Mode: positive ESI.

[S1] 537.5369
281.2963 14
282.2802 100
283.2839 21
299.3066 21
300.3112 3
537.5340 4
Tentatively N-[2-(hexadecanoylamino)ethyl]hexadecanamide, CCCCCCCCCCCCCCCC(=O)NCCNC(=O)CCCCCCCCCCCCCCC or a related isomer (C34H68N2O2, [M+H]+). Likely class: Fatty Acyls. Confidence 0.68. Observed at 691 s.
Peak formulas, by exact mass: 281.2963 C18H37N2+; 282.2802 C18H36NO+; 299.3066 C18H39N2O+; 537.5340 C34H69N2O2+ (precursor)
Structure candidates for C34H68N2O2 [M+H]+, most likely first: 0.68 N-[2-(hexadecanoylamino)ethyl]hexadecanamide, CCCCCCCCCCCCCCCC(=O)NCCNC(=O)CCCCCCCCCCCCCCC; 0.32 something else

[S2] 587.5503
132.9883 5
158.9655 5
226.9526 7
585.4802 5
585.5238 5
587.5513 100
Likely inorganic or metal-containing ion. Confidence 0.65. Observed at 716 s.

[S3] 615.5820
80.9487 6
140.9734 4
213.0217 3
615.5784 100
Likely inorganic or metal-containing ion. A better scan would help confirm this. Confidence 0.78. Observed at 717 s.

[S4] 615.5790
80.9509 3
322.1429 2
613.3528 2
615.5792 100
Likely inorganic or metal-containing ion. A better scan would help confirm this. Confidence 0.78. Observed at 719 s.

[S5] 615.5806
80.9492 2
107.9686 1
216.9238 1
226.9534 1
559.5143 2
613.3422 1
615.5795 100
Composition C38H76N2NaO2+; not identified further. Another ion of the same compound would help confirm this. Observed at 722 s.

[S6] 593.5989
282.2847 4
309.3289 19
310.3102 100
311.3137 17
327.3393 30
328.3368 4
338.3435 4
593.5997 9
Likely CCCCCCCCCCCCCCCCCC(=O)NCCNC(=O)CCCCCCCCCCCCCCCCC or a close isomer (C38H76N2O2, [M+H]+). Likely class: Fatty Acyls. Confidence 0.75. Observed at 723 s.
Peak formulas, by exact mass: 309.3289 C20H41N2+; 310.3102 C20H40NO+; 327.3393 C20H43N2O+; 593.5997 C38H77N2O2+ (precursor)
Structure candidates for C38H76N2O2 [M+H]+, most likely first: 0.75 CCCCCCCCCCCCCCCCCC(=O)NCCNC(=O)CCCCCCCCCCCCCCCCC; 0.25 something else

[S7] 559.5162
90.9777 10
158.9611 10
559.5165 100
Likely inorganic or metal-containing ion. A better scan would help confirm this. Confidence 0.78. Observed at 726 s.

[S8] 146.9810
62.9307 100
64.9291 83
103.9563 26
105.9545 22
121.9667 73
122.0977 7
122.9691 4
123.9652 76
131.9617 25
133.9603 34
Likely inorganic or metal-containing ion. Confidence 0.80. Observed at 730 s.

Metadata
Organism or sample type: Acinonyx jubatus
Mass spectrometer: maXis
Health: healthy
Treatment: Special Beef diet
Material: feces
Dataset: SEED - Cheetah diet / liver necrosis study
Keywords: cheetah, liver, diet, food, fecal
MassIVE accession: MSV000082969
